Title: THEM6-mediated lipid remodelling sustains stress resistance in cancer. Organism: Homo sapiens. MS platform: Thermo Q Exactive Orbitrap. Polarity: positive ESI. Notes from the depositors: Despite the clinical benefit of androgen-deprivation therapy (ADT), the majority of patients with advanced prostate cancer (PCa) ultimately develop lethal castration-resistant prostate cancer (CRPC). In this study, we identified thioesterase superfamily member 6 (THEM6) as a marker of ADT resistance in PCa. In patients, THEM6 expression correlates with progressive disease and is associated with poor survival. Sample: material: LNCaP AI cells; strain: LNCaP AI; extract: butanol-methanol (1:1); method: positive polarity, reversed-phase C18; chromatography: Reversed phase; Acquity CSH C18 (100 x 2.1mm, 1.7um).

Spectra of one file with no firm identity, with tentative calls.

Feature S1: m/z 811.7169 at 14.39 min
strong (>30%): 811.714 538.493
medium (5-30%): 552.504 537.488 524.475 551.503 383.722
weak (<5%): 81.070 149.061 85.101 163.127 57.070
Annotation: The ion is C51H96NaO5+. Another ion of the same compound would help confirm this.

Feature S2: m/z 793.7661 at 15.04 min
strong (>30%): 71.086 [C5H11+] 537.526 [C35H69O3+] 85.101 [C6H13+] 57.070 [C4H9+]
medium (5-30%): 57.034 [C3H5O+] 413.791 551.500 90.016 571.147 457.914 110.857 77.024 [C2H5O3+] 96.872 86.919 86.928 67.074
Annotation: Likely formula C51H100O5 ([M+H]+, ion C51H101O5+). Estimated probability 0.71.

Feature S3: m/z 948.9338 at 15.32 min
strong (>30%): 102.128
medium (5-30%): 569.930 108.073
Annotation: Ion formula probably C61H122NO5+. Estimated probability 0.81.
